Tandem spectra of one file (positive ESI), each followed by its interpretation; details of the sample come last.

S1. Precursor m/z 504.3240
263.0451 14 <C13H12O4P+> | 319.1089 37 | 320.1121 6 | 337.1264 2 | 375.1707 100 <C21H28O4P+> | 376.1745 19 | 393.1808 3 | 431.2316 36 <C25H36O4P+> | 432.2421 6 | 487.2956 12 <C29H44O4P+>
[M+NH4]+ of C29H43O4P; best candidate, uncertain: CC(C)(C)c1cc2c(c(C(C)(C)C)c1)OP(=O)(O)Oc1c(cc(C(C)(C)C)cc1C(C)(C)C)C2. Confidence 0.61. RT = 8.4 min.
Possible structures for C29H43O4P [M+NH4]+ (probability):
CC(C)(C)c1cc2c(c(C(C)(C)C)c1)OP(=O)(O)Oc1c(cc(C(C)(C)C)cc1C(C)(C)C)C2 (0.61)
not listed (0.39)

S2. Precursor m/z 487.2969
263.0451 48 <C13H12O4P+> | 264.0525 5 | 319.1104 80 | 320.1125 10 | 337.1188 7 | 375.1707 100 <C21H28O4P+> | 376.1747 15 | 393.1796 5 | 431.2287 9 | 432.2357 5
[M+H]+ of C29H43O4P; best candidate, uncertain: CC(C)(C)c1cc2c(c(C(C)(C)C)c1)OP(=O)(O)Oc1c(cc(C(C)(C)C)cc1C(C)(C)C)C2. A better scan would help confirm this. Confidence 0.53. RT = 8.4 min.
Possible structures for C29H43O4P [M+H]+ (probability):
CC(C)(C)c1cc2c(c(C(C)(C)C)c1)OP(=O)(O)Oc1c(cc(C(C)(C)C)cc1C(C)(C)C)C2 (0.53)
not listed (0.47)

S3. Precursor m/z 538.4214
86.0963 15 <C5H12N+> | 104.1054 97 <C5H14NO+> | 105.1064 5 | 124.9996 22 <C2H6O4P+> | 166.0608 5 <C5H13NO3P+> | 181.0252 7 <C5H10O5P+> | 184.0731 100 | 240.0984 7 <C8H19NO5P+> | 536.4058 11 | 538.4219 60 <C28H61NO6P+ (precursor)>
A weak lead: LPC O-20:0, C28H60NO6P, [M+H]+. A better scan would help confirm this. Confidence 0.55. RT = 8.4 min

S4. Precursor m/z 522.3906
98.9836 12 <H4O4P+> | 155.0113 10 | 184.0725 17 | 341.3040 6 <C21H41O3+> | 348.3615 100 <C24H46N+> | 349.3662 27 | 366.3676 24 | 367.3751 11 | 446.3298 8 | 520.3737 12
A weak lead: LPE O-22:1, C27H56NO6P, [M+H]+. Confidence 0.59. RT = 8.4 min

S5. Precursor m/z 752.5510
146.9802 30 <C2H5NaO4P+> | 184.0728 100 | 337.2703 17 | 339.2911 16 <C24H37N+•> | 361.2721 20 <C23H37O3+> | 363.2888 17 | 364.2964 14 | 551.5066 12 | 577.5144 13 | 611.5422 18
Tentative composition C41H80NNaO7P+. This ion alone may not settle the call. Confidence 0.64. RT = 8.4 min

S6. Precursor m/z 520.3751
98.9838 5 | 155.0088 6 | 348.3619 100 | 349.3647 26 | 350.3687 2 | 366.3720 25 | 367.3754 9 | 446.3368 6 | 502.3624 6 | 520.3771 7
Ion formula C27H55NO6P+; adduct and structure open. RT = 8.4 min

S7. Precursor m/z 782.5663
146.9806 33 <C2H5NaO4P+> | 184.0726 100 | 577.5172 12 <C37H69O4+> | 597.4854 13 <C39H65O4+> | 599.4982 24 | 600.5037 12 <C33H72NNaO4P+> | 723.4924 33 | 724.4973 12 | 780.5480 25 | 782.5646 55 <C42H82NNaO8P+ (precursor)>
Tentative composition C42H82NNaO8P+. Confidence 0.86. RT = 8.5 min

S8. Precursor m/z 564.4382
86.0958 11 <C5H12N+> | 104.1061 100 <C5H14NO+> | 124.9980 17 | 181.0242 5 <C5H10O5P+> | 184.0729 99 | 185.0760 9 | 240.0990 6 <C8H19NO5P+> | 502.3316 4 | 562.4343 4 | 564.4363 83 <C30H63NO6P+ (precursor)>
A weak lead: LPC O-22:1, C30H62NO6P, [M+H]+. Confidence 0.94. RT = 8.5 min

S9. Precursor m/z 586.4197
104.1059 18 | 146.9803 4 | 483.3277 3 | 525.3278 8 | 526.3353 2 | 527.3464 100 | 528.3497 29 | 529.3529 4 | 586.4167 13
Ion formula C30H62NNaO6P+; adduct and structure open. RT = 8.5 min

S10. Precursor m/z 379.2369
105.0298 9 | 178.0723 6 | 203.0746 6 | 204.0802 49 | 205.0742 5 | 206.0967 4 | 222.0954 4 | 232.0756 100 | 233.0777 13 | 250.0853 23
Likely Octocrylene, CCCCC(CC)COC(=O)C(C#N)=C(c1ccccc1)c1ccccc1 (C24H27NO2, [M+NH4]+). Some main peaks are unassigned, so the spectrum may be mixed. RT = 8.5 min

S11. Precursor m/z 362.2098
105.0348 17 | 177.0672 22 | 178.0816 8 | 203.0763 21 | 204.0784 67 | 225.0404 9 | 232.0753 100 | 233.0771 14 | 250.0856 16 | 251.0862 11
Tentative composition C24H28NO2+. This ion alone may not settle the call. Some main peaks are unassigned, so the spectrum may be mixed. RT = 8.5 min

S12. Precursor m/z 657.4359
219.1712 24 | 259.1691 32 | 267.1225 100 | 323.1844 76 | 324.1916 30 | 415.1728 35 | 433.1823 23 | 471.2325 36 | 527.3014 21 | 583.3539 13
Ion formula C39H61O8+; adduct and structure open. RT = 8.5 min

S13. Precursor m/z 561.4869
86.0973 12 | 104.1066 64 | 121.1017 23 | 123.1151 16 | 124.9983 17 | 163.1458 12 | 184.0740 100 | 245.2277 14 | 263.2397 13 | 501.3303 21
By mass alone: 104.1066 C5H14NO+. Commonly read as 104.1066 (choline), though other structures fit. RT = 8.6 min

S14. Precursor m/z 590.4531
86.0959 7 <C5H12N+> | 104.1057 100 <C5H14NO+> | 105.1095 4 | 124.9984 20 <C2H6O4P+> | 181.0237 8 | 184.0725 76 | 185.0767 6 | 240.0967 5 | 588.4353 11 | 590.4482 59 <C32H65NO6P+ (precursor)>
Likely formula C32H64NO6P ([M+H]+, ion C32H65NO6P+). Confidence 0.94. RT = 8.7 min

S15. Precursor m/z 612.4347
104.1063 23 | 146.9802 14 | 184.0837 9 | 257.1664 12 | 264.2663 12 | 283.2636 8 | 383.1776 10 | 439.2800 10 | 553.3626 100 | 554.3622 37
Ion formula C32H64NNaO6P+; adduct and structure open. This ion alone may not settle the call. RT = 8.7 min

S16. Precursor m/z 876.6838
146.9859 8 | 184.0730 100 | 288.0038 5 | 504.3304 6 | 603.5388 5 | 761.5959 5 <C50H82O3P+> | 818.6011 6 <C48H85NO7P+> | 819.6274 6 | 820.6273 5 | 876.6804 26 <C52H95NO7P+ (precursor)>
Probably PC O-44:6, C52H94NO7P, as [M+H]+. Confidence 0.74. RT = 8.7 min

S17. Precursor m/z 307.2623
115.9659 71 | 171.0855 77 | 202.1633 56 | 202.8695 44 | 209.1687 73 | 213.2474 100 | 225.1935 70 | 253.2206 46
Ion formula C20H35O2+; adduct and structure open. A better scan would help confirm this. Some main peaks are unassigned, so the spectrum may be mixed. RT = 8.8 min

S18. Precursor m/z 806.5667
146.9820 15 | 184.0725 100 | 185.0740 6 | 236.2376 6 | 264.2685 12 | 464.4438 12 <C30H58NO2+> | 625.5142 8 | 747.4943 6 <C43H72O8P+> | 749.5070 12 <C43H74O8P+> | 806.5668 18 <C46H81NO8P+ (precursor)>
Likely formula C46H80NO8P ([M+H]+, ion C46H81NO8P+). Class: Glycerophospholipids. Confidence 0.89. RT = 8.9 min

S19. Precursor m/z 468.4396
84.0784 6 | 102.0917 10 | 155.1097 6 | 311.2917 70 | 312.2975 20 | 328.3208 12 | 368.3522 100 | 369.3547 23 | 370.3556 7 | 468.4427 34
Ion formula C29H58NO3+; adduct and structure open. A better scan would help confirm this. RT = 8.9 min

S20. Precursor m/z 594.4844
104.1065 100 <C5H14NO+> | 105.1078 15 | 124.9978 13 | 184.0718 16 | 185.0772 13 | 307.2433 6 | 474.3051 6 | 591.4566 8 | 592.4515 9 | 594.4802 47 <C32H69NO6P+ (precursor)>
A weak lead: LPC O-24:0, C32H68NO6P, [M+H]+. A better scan would help confirm this. Confidence 0.69. RT = 8.9 min

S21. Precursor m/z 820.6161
146.9788 8 | 184.0724 100 | 635.5281 6 | 759.5253 17 | 760.5300 15 | 761.5457 19 <C45H78O7P+> | 763.5564 17 <C45H80O7P+> | 764.5704 6 | 818.5994 12 | 820.6169 19 <C48H87NO7P+ (precursor)>
Probably PC O-40:6, C48H86NO7P, as [M+H]+. A better scan would help confirm this. Confidence 0.81. RT = 8.9 min

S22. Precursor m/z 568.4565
102.0900 11 <C5H12NO+> | 123.0402 9 | 123.1164 23 <C9H15+> | 184.0715 14 | 311.2870 11 | 311.3142 10 | 312.2946 10 | 368.3515 100 <C23H46NO2+> | 369.3552 44 | 568.4564 18 <C33H62NO6+ (precursor)>
Likely formula C33H61NO6 ([M+H]+, ion C33H62NO6+). A better scan would help confirm this. Confidence 0.82. RT = 9.0 min.
Possible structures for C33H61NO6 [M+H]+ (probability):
CCCCCCCCCCCCCCCCCC(=O)OCCN1C(C)(C)CC(OC(=O)CCC(=O)O)CC1(C)C (in silico) (0.18)
not listed (0.82)

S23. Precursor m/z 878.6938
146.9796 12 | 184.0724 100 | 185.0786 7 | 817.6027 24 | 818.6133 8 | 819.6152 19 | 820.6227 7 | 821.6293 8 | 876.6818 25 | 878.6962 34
A weak lead: PC O-44:5, C52H96NO7P, [M+H]+. A better scan would help confirm this. Confidence 0.52. RT = 9.1 min

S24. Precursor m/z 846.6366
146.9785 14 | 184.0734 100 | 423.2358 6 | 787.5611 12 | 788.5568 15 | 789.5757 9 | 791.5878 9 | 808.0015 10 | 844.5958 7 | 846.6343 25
Tentative composition C50H89NO7P+. RT = 9.1 min

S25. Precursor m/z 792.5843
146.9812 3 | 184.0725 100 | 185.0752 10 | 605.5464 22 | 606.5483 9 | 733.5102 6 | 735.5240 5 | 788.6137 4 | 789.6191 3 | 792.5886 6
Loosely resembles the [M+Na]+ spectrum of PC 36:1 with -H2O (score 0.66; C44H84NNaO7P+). RT = 9.1 min

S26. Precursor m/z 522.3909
98.9820 7 | 155.0134 7 | 184.0733 21 | 264.2681 9 | 350.3764 100 <C24H48N+> | 351.3814 33 | 368.3853 29 <C24H50NO+> | 369.3893 10 | 383.7633 7 | 504.3732 11
Likely formula C27H56NO6P ([M+H]+, ion C27H57NO6P+). A better scan would help confirm this. Confidence 0.92. RT = 9.2 min.
Possible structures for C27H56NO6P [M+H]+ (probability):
CCCCCCCCC=CCCCCCCCCCCCCNCCOP(=O)(O)OCC(O)CO (in silico) (0.12)
not listed (0.88)

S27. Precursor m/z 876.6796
86.0946 5 | 184.0723 100 | 185.0772 6 | 305.9773 4 | 673.6561 4 | 760.5784 6 | 817.6068 11 <C49H86O7P+> | 819.6224 3 | 874.6755 4 | 876.6775 14 <C52H95NO7P+ (precursor)>
Probably PC O-44:6, C52H94NO7P, as [M+H]+. Confidence 0.74. RT = 9.2 min

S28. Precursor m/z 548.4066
95.0888 3 | 98.0941 2 | 376.3924 100 <C26H50N+> | 377.3946 32 | 378.4053 4 | 394.4023 24 <C26H52NO+> | 395.4037 4 | 474.3744 3 | 530.3929 6 <C29H57NO5P+> | 548.4095 7 <C29H59NO6P+ (precursor)>
Probably LPE O-24:2, C29H58NO6P, as [M+H]+. Confidence 0.80. RT = 9.2 min

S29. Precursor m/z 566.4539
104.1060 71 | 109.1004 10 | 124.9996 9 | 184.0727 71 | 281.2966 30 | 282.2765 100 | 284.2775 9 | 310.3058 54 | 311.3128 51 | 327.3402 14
By mass alone: 109.1004 C8H13+, 104.1060 C5H14NO+. Commonly read as 104.1060 (choline), though other structures fit. RT = 9.5 min

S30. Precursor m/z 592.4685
86.0956 10 <C5H12N+> | 104.1056 99 <C5H14NO+> | 105.1084 14 | 124.9984 20 <C2H6O4P+> | 135.1170 3 | 166.0670 3 | 184.0731 100 | 185.0755 3 | 590.4631 5 | 592.4688 82
Probably LPC O-24:1, C32H66NO6P, as [M+H]+. A better scan would help confirm this. Confidence 0.76. RT = 9.6 min

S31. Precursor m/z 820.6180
146.9819 4 | 184.0724 100 | 185.0758 6 | 617.5758 4 | 759.5437 5 | 761.5419 6 <C45H78O7P+> | 763.5618 7 | 764.5624 5 | 818.5975 9 | 820.6139 10 <C48H87NO7P+ (precursor)>
Likely formula C48H86NO7P ([M+H]+, ion C48H87NO7P+). A better scan would help confirm this. Confidence 0.84. RT = 9.6 min

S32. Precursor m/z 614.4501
104.1068 25 <C5H14NO+> | 186.0719 4 | 195.0942 6 | 282.2853 5 | 511.8690 4 | 520.5086 5 | 555.3751 100 <C29H57NaO6P+> | 556.3785 50 | 556.4671 4 | 614.4545 26 <C32H66NNaO6P+ (precursor)>
A weak lead: LPC O-24:1, C32H66NO6P, [M+Na]+. This ion alone may not settle the call. Confidence 0.59. RT = 9.6 min

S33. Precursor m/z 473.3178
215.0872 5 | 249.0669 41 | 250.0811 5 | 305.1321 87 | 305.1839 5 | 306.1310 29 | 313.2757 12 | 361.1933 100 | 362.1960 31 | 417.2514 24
Tentative composition C29H46O3P+. A better scan would help confirm this. RT = 9.8 min

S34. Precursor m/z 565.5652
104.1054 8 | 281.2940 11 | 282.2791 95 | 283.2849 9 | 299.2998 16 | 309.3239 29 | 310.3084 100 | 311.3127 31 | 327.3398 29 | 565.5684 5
Ion formula C36H73N2O2+; adduct and structure open. A better scan would help confirm this. RT = 9.8 min

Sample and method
Species: Homo sapiens
MS platform: maXis
Preparation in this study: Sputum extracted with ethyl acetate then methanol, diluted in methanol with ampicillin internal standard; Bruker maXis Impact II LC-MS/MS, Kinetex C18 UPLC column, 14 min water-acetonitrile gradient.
Study design: Longitudinal sputum samples from six adults with cystic fibrosis were collected over about a year through stable periods, exacerbations and antibiotic treatment. The study examines how the microbiome and metabolome change over time and across disease states.
Clinical group: cystic fibrosis
Extract: ethyl acetate and methanol
Material: sputum
Method: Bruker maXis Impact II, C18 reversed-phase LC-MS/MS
Dataset: Longitudinal CF Sputum Samples
